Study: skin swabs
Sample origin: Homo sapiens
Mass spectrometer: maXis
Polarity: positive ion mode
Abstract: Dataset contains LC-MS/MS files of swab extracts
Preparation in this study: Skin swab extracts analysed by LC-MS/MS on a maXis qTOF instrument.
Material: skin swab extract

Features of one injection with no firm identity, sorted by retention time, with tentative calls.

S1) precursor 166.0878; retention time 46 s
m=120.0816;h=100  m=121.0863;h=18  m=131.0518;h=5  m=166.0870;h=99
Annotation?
Tentative composition C9H12NO2+. A better scan would help confirm this.
Fragment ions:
- 166.0870: C9H12NO2+ precursor
- 120.0816: C8H10N+ (CH2O2 lost)

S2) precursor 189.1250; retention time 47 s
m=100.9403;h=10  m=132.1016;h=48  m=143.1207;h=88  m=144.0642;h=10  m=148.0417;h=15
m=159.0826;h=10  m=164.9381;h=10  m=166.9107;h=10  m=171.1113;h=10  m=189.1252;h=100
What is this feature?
Ion formula C8H17N2O3+; adduct and structure open. A better scan would help confirm this.

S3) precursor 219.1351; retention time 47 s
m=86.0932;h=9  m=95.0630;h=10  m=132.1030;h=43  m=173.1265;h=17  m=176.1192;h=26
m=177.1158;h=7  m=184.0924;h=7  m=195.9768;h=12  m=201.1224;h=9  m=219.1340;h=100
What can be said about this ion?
[M+H]+ of C9H18N2O4; probably Serylleucine, CC(C)CC(NC(=O)C(N)CO)C(=O)O or a near isomer.

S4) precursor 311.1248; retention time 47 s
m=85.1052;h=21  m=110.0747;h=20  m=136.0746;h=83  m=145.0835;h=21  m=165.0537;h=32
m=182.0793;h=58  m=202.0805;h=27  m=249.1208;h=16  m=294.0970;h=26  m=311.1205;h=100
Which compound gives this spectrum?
[M+H]+ of C14H18N2O6; best candidate, uncertain: Glutamyltyrosine, NC(CCC(=O)NC(Cc1ccc(O)cc1)C(=O)O)C(=O)O.
Fragment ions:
- 311.1205: C14H19N2O6+ precursor
- 294.0970: C14H16NO6+ (NH3 lost)
- 182.0793: C9H12NO3+
- 165.0537: C9H9O3+
- 136.0746: C8H10NO+
Possible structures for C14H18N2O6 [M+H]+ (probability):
- Glutamyltyrosine, NC(CCC(=O)NC(Cc1ccc(O)cc1)C(=O)O)C(=O)O, p=0.56
- alpha-Glutamyl-Tyrosine, NC(CCC(=O)O)C(=O)NC(Cc1ccc(O)cc1)C(=O)O, p=0.08
- NC(CCC(=O)NC(Cc1cccc(O)c1)C(=O)O)C(=O)O (in silico), p=0.04
- other, p=0.32

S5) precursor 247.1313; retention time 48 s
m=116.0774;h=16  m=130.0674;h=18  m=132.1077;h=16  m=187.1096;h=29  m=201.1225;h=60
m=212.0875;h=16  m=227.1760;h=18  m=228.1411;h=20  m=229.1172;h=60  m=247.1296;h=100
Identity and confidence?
Ion formula C10H19N2O5+; adduct and structure open. A better scan would help confirm this.

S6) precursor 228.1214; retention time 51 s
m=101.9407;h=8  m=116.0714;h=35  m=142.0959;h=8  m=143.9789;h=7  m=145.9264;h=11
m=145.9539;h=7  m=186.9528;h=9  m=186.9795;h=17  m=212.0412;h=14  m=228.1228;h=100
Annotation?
Ion formula C9H19NNaO4+; adduct and structure open. Another ion of the same compound would help confirm this.

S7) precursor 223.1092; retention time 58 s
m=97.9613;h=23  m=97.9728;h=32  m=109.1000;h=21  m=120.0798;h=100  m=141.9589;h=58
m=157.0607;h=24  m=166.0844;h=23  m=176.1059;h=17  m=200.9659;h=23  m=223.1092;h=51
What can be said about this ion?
Ion formula C11H15N2O3+; adduct and structure open. A better scan would help confirm this.

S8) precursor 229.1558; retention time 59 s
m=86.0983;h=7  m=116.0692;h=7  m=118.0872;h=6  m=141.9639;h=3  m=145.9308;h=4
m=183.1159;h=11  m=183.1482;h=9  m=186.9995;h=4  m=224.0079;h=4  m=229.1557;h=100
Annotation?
Tentative composition C11H21N2O3+. A better scan would help confirm this.

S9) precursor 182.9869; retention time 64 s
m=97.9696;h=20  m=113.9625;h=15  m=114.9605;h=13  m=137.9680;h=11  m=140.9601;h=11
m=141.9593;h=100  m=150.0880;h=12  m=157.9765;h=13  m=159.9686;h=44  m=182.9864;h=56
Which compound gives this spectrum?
Likely inorganic or metal-containing ion.

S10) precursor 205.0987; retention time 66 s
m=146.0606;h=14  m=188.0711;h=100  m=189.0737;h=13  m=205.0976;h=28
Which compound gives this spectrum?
[M+H]+ of C11H12N2O2, probably Tryptophan, NC(Cc1c[nH]c2ccccc12)C(=O)O.
Fragment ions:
- 205.0976: C11H13N2O2+ precursor
- 188.0711: C11H10NO2+ (NH3 lost)
- 146.0606: C9H8NO+ (C2H5NO lost)
Possible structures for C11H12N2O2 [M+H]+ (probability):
- Tryptophan, NC(Cc1c[nH]c2ccccc12)C(=O)O, p=0.83
- other, p=0.17

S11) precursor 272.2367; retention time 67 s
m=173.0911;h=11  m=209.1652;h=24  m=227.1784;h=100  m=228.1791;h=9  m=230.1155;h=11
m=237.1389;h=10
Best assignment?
Losses from the precursor: C2H7N to 227.1784. Formula candidates: C19H30N+ (34% of fragment height). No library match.

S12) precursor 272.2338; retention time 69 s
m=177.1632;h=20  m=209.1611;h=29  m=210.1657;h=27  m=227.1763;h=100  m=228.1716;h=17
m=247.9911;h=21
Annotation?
Losses from the precursor: C2H7N to 227.1763. Formula candidates: C14H30N3O2+ (55% of fragment height). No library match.

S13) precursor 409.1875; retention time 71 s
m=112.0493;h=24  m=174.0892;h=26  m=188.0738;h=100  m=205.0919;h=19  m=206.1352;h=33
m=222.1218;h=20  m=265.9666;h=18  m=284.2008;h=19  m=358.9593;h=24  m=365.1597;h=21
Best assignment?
Tentative composition C22H25N4O4+. A better scan would help confirm this. Some main peaks are unassigned, so the spectrum may be mixed.

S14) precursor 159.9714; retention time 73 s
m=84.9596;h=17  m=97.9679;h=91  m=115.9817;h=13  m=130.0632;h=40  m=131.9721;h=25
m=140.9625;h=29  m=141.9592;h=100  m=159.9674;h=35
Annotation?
Likely inorganic or metal-containing ion.

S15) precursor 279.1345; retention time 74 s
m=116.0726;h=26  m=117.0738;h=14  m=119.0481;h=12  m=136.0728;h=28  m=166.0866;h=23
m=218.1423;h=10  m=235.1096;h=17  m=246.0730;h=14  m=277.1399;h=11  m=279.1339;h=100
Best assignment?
Tentative composition C14H19N2O4+. A better scan would help confirm this.

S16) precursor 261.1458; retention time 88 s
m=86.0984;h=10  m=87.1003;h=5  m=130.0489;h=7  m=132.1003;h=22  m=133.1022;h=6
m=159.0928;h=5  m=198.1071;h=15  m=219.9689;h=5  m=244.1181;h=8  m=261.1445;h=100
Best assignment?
Tentatively gamma-Glutamylleucine, CC(C)CC(NC(=O)CCC(N)C(=O)O)C(=O)O or a related isomer (C11H20N2O5, [M+H]+).

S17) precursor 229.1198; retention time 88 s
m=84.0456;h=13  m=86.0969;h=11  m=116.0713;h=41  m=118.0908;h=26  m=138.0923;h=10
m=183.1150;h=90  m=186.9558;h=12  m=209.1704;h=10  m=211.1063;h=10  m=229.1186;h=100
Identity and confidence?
Ion formula C10H17N2O4+; adduct and structure open. A better scan would help confirm this.

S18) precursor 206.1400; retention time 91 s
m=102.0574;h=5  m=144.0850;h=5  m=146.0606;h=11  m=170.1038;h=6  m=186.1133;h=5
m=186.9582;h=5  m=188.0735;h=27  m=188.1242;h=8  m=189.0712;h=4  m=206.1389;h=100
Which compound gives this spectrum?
Tentative composition C9H20NO4+.

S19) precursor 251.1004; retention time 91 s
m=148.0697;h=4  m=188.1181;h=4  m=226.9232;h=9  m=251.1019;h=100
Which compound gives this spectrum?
Tentative composition C10H16N2NaO4+. Another ion of the same compound would help confirm this.

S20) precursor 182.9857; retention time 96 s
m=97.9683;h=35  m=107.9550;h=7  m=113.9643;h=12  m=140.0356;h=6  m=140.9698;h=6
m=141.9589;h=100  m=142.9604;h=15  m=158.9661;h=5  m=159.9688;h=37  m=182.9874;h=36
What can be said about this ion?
Likely inorganic or metal-containing ion.

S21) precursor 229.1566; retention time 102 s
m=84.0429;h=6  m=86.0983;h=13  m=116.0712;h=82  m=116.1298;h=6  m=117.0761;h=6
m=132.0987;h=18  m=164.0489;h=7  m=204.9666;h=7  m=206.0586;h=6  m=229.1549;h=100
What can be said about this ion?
Likely formula C11H20N2O3 ([M+H]+, ion C11H21N2O3+). A better scan would help confirm this.
Fragment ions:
- 229.1549: C11H21N2O3+ precursor
- 116.0712: C5H10NO2+
- 84.0429: C4H6NO+
Possible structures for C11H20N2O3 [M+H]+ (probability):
- H-Ile-Pro-OH, CCC(C)C(N)C(=O)N1CCCC1C(=O)O, p=0.17
- Leucylproline, CC(C)CC(N)C(=O)N1CCCC1C(=O)O, p=0.13
- other, p=0.70

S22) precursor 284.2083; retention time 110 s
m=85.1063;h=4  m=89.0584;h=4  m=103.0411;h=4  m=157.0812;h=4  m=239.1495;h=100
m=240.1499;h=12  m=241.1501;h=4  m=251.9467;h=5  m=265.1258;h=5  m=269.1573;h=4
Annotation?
Likely formula C12H26O6 ([M+NH4]+, ion C12H30NO6+). A better scan would help confirm this.
Fragment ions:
- 239.1495: C10H23O6+ (C2H7N lost)
- 89.0584: C4H9O2+
Possible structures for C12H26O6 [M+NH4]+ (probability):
- 3,6,9,12,15-Pentaoxaheptadecan-1-ol, CCOCCOCCOCCOCCOCCO, p=0.44
- other, p=0.56

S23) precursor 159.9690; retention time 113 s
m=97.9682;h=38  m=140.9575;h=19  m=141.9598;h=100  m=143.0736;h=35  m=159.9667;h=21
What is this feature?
Tentative composition C4H2NO4S+. A better scan would help confirm this.
Fragment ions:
- 141.9598: C4NO3S+ (H2O lost)
- 97.9682: C3NOS+ (CH2O3 lost)

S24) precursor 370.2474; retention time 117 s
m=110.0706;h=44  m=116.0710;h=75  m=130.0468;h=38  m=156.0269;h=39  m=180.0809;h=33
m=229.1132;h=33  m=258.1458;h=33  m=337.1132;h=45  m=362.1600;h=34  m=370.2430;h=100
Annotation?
Tentative composition C16H36NO8+. A better scan would help confirm this.

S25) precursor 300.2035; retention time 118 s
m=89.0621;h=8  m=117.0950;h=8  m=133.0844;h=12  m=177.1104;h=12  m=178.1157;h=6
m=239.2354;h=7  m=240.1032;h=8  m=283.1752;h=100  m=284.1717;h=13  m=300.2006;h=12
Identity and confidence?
Tentative composition C12H30NO7+. Another ion of the same compound would help confirm this.
Fragment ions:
- 300.2006: C12H30NO7+ precursor
- 284.1717: C11H26NO7+ (CH4 lost)
- 283.1752: C12H27O7+ (NH3 lost)
- 133.0844: C6H13O3+

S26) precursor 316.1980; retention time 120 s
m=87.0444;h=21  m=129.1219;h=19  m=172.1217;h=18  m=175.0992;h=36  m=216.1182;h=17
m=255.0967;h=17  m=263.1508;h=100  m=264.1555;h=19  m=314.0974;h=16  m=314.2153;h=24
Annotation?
Small ions: 87.0444 C4H7O2+. Formula candidates: C18H26N3O2+ (45% of fragment height). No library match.

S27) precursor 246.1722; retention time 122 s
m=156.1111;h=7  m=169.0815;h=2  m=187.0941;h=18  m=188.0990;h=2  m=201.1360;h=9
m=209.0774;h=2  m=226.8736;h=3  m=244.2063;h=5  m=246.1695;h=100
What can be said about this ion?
Tentative composition C12H24NO4+. A better scan would help confirm this.
Fragment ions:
- 246.1695: C12H24NO4+ precursor
- 187.0941: C9H15O4+ (C3H9N lost)

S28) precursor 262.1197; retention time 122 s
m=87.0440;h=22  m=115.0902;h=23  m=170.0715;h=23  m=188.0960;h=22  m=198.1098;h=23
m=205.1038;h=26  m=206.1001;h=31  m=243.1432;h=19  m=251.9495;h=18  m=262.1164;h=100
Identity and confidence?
Tentative composition C13H16N3O3+. A better scan would help confirm this.

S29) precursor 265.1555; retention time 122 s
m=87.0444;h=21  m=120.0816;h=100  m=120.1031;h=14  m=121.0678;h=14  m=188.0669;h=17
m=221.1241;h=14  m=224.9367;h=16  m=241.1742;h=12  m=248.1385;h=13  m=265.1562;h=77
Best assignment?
[M+H]+ of C14H20N2O3; probably Phenylalanylvaline, CC(C)C(NC(=O)C(N)Cc1ccccc1)C(=O)O or a near isomer. Likely class: Carboxylic acids and derivatives. A better scan would help confirm this.
Fragment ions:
- 265.1562: C14H21N2O3+ precursor
- 120.1031: C5H14NO2+
- 120.0816: C8H10N+
- 87.0444: C4H7O2+
Possible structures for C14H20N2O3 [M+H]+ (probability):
- Phenylalanylvaline, CC(C)C(NC(=O)C(N)Cc1ccccc1)C(=O)O, p=0.75
- other, p=0.25

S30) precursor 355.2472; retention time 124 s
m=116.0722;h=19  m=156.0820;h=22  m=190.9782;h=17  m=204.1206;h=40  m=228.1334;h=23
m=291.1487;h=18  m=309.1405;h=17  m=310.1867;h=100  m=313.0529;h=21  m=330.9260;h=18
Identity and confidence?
Losses from the precursor: C2H7N to 310.1867. Small ions: 116.0722 C5H10NO2+. Formula: undetermined. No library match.

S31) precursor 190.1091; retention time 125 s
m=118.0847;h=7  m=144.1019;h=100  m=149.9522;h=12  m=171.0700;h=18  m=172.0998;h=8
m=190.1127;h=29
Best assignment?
Tentative composition C8H16NO4+.
Fragment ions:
- 144.1019: C7H14NO2+ (CH2O2 lost)
- 118.0847: C5H12NO2+ (C3H4O2 lost)

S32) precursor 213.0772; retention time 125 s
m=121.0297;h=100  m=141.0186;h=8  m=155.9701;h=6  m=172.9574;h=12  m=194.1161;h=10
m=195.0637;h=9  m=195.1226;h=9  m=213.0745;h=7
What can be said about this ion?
Tentative composition C10H13O5+. A better scan would help confirm this.
Fragment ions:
- 213.0745: C10H13O5+ precursor
- 195.0637: C10H11O4+ (H2O lost)
- 141.0186: C6H5O4+ (C4H8O lost)
- 121.0297: C7H5O2+ (C3H8O3 lost)
Possible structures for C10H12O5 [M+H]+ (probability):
- 2,3-dihydroxypropyl 4-hydroxybenzoate, O=C(OCC(O)CO)c1ccc(O)cc1, p=0.15
- 2,3-dihydroxypropyl 2-hydroxybenzoate, O=C(OCC(O)CO)c1ccccc1O, p=0.07
- other, p=0.78

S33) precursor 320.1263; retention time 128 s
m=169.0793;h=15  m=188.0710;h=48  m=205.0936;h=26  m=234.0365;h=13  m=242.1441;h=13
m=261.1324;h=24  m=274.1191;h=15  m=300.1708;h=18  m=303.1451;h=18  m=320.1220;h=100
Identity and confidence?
Losses from the precursor: CH2O2 to 274.1191. Formula candidates: C13H23NO6P+ (55% of fragment height); C12H22N3O5S+ (50% of fragment height). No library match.

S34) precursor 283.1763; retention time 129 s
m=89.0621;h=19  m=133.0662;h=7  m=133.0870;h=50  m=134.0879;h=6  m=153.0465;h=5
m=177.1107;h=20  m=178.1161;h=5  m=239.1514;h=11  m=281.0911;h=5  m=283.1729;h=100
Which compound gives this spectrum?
[M+H]+ of C12H26O7; best candidate, uncertain: Hexaethylene glycol, OCCOCCOCCOCCOCCOCCO. A better scan would help confirm this.
Fragment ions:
- 283.1729: C12H27O7+ precursor
- 239.1514: C10H23O6+ (C2H4O lost)
- 177.1107: C8H17O4+
- 133.0870: C6H13O3+
- 133.0662: C9H9O+
Possible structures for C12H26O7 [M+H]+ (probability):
- Hexaethylene glycol, OCCOCCOCCOCCOCCOCCO, p=0.51
- other, p=0.49
